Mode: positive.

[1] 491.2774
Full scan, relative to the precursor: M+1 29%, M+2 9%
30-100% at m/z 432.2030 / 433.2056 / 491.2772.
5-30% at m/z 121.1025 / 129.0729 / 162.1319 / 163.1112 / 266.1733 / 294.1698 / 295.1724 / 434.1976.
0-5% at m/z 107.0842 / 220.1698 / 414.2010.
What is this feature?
Neutral losses: C3H9N to 432.2030. Fragments with one fitting formula: 121.1025 C9H13+. Observed at 992 s. Energy setting: 15.

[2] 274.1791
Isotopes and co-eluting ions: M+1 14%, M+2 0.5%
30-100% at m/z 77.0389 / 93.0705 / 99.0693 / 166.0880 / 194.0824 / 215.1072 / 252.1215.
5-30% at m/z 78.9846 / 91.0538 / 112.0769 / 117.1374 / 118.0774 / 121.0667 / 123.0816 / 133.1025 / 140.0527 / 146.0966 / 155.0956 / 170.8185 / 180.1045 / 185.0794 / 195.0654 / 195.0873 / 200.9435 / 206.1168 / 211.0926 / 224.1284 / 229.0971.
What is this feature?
Neutral losses: C3H9N to 215.1072, C5H8 to 206.1168. Fragments with one fitting formula: 123.0816 C8H11O+, 117.1374 C6H17N2+, 112.0769 C6H10NO+, 93.0705 C7H9+. Observed at 986 s. Energy setting: 15.

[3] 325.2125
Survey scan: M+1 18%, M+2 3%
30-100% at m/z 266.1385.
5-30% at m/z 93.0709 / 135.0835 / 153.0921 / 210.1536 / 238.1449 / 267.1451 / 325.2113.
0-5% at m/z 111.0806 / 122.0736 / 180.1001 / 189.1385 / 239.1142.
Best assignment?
Neutral losses: C3H9N to 266.1385. Fragments with one fitting formula: 93.0709 C7H9+. Formula candidates: C17H29N2O4+ (83% of fragment height). Observed at 992 s. Energy setting: 15.

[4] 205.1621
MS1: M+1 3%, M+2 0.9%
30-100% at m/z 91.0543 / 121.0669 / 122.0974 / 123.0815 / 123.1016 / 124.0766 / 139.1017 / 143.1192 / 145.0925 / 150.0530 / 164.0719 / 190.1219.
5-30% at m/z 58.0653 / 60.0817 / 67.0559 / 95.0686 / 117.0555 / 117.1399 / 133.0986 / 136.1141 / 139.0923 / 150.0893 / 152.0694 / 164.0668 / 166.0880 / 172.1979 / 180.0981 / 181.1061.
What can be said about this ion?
Fragments with one fitting formula: 123.0815 C8H11O+. Observed at 985 s. Energy setting: 15.

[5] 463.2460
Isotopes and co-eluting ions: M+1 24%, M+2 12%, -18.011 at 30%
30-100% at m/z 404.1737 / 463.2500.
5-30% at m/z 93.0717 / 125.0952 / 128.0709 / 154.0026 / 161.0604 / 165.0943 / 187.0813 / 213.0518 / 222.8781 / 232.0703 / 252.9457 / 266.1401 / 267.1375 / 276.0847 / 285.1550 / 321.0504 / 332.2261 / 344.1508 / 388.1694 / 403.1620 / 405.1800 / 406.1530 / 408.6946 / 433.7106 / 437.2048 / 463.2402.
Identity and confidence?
Neutral losses: C3H9N to 404.1737. Observed at 983 s. Energy setting: 15.

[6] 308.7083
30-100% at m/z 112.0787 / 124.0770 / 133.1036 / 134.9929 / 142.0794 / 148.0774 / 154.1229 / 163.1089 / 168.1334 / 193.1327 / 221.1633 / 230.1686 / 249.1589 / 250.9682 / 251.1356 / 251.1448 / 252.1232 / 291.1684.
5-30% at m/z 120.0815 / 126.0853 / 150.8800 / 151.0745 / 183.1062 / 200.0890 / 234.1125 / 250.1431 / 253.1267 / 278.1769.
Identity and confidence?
No confident match or formula. The spectrum may be mixed. Observed at 989 s. Energy setting: 15.

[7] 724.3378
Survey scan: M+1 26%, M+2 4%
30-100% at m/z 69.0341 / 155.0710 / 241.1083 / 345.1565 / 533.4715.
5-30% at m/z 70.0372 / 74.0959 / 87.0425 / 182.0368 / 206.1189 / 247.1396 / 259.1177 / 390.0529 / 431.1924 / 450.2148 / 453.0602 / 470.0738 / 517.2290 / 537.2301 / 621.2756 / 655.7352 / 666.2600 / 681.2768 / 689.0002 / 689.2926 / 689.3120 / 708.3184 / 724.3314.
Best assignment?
Fragments with one fitting formula: 87.0425 C4H7O2+, 74.0959 C4H12N+. Formula candidates: C45H46N3O6+ (80% of fragment height). Observed at 988 s. Energy setting: 15.

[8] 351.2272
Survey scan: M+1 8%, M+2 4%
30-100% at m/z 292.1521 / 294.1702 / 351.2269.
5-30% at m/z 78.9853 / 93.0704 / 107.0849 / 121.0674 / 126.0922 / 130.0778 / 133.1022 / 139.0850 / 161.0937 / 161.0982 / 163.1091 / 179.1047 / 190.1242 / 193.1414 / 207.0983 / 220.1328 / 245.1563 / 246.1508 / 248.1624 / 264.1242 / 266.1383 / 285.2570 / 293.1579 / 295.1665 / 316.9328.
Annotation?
Neutral losses: C3H9N to 292.1521. Fragments with one fitting formula: 93.0704 C7H9+. Formula candidates: C19H31N2O4+ (75% of fragment height). Observed at 981 s. Energy setting: 15.

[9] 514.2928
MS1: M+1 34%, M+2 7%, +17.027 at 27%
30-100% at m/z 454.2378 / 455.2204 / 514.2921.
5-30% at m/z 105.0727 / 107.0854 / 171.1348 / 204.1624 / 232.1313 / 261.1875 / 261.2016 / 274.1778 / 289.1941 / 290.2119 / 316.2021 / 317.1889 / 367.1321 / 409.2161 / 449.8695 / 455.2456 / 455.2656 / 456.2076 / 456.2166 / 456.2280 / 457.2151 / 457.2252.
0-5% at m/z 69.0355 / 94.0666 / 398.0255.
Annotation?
Neutral losses: C3H9N to 455.2204. Fragments with one fitting formula: 94.0666 C6H8N+. Observed at 986 s. Energy setting: 15.

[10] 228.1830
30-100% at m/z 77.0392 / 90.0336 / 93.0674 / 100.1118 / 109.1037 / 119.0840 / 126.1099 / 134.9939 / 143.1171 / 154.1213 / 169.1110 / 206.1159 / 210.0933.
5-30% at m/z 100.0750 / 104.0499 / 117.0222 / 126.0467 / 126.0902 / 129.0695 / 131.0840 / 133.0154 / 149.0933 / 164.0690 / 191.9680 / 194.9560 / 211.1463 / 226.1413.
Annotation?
Neutral losses: C3H9N to 169.1110. The spectrum may be mixed. Observed at 986 s. Energy setting: 15.

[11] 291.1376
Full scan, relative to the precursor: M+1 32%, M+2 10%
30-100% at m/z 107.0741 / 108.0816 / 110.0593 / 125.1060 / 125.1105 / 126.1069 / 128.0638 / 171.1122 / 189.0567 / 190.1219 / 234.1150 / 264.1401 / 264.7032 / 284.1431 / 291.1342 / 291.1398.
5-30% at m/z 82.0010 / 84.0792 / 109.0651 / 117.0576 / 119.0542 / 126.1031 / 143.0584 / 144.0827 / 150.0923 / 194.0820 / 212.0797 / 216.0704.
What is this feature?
Fragments with one fitting formula: 108.0816 C7H10N+, 84.0792 C5H10N+. Observed at 984 s. Energy setting: 15.

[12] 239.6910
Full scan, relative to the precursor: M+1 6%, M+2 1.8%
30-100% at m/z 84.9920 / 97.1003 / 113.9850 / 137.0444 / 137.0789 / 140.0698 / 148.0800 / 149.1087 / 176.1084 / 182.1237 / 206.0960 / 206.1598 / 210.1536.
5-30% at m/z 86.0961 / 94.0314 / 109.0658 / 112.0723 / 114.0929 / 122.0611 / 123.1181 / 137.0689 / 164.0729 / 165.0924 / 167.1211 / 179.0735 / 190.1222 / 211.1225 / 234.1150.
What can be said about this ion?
Not annotated. Observed at 984 s. Energy setting: 15.

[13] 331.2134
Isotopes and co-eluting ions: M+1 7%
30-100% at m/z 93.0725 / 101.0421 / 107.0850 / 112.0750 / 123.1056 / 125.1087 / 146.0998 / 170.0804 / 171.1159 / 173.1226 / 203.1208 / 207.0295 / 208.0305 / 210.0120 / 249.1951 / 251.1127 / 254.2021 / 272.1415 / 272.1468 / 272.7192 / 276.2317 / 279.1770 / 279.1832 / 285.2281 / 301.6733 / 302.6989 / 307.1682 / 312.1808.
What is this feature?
Neutral losses: C3H9N to 272.1415. Fragments with one fitting formula: 125.1087 C7H13N2+. Observed at 992 s. Energy setting: 15.

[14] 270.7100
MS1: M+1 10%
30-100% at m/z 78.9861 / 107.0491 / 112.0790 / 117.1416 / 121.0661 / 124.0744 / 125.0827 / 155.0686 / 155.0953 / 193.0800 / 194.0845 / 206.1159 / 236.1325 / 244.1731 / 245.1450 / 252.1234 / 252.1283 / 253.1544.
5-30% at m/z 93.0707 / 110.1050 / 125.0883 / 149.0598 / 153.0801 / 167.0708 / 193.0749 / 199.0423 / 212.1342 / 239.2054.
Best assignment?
Unknown. Observed at 989 s. Energy setting: 15.

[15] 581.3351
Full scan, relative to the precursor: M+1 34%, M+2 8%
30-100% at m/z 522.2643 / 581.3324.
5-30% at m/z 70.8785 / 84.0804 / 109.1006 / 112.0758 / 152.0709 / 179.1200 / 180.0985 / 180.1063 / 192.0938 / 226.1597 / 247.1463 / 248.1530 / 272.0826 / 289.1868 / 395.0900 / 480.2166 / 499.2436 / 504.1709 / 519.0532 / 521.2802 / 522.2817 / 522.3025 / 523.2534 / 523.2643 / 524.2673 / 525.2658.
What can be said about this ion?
Neutral losses: C3H9N to 522.2643. Fragments with one fitting formula: 84.0804 C5H10N+. Observed at 990 s. Energy setting: 15.

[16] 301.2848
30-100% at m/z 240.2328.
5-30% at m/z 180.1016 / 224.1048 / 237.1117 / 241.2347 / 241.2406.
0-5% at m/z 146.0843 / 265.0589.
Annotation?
[M+H]+ of C17H36N2O2; probably lauramidopropyl dimethylamine oxide, CCCCCCCCCCCC(=O)NCCC[N+](C)(C)[O-] or a near isomer. Class: Fatty Acyls. The spectrum may be mixed. Observed at 992 s. Energy setting: 15.
Fragment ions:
240.2328 = C15H30NO+ loss of C2H7NO
Structure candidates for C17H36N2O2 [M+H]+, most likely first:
lauramidopropyl dimethylamine oxide, CCCCCCCCCCCC(=O)NCCC[N+](C)(C)[O-] 0.72
other 0.28

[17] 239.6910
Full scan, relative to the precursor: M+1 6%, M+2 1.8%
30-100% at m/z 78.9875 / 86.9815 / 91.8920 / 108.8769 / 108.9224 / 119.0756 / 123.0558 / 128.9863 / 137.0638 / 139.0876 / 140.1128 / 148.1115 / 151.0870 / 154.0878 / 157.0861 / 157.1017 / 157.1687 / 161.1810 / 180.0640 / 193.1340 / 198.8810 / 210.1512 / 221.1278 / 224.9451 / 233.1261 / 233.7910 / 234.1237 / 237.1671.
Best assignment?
No annotation. Observed at 983 s. Energy setting: 15.

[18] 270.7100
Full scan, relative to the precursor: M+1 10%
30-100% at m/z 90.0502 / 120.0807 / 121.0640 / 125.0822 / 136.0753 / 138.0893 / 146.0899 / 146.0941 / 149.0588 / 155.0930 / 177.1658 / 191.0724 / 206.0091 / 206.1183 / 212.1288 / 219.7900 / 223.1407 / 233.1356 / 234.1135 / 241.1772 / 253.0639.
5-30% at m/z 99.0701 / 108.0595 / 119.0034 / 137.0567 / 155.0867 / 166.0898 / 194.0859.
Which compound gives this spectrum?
Not annotated. Observed at 988 s. Energy setting: 15.

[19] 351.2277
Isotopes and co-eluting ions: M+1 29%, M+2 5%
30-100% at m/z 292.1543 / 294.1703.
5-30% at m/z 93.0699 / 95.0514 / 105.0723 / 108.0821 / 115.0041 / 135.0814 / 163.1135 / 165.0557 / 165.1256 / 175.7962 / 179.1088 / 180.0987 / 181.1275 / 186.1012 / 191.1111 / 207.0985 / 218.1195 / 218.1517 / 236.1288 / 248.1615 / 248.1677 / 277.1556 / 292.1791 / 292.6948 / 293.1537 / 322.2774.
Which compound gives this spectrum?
Neutral losses: C3H9N to 292.1543. Fragments with one fitting formula: 108.0821 C7H10N+. Observed at 993 s. Energy setting: 15.

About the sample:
Acquired on: Waters SYNAPT G2-S
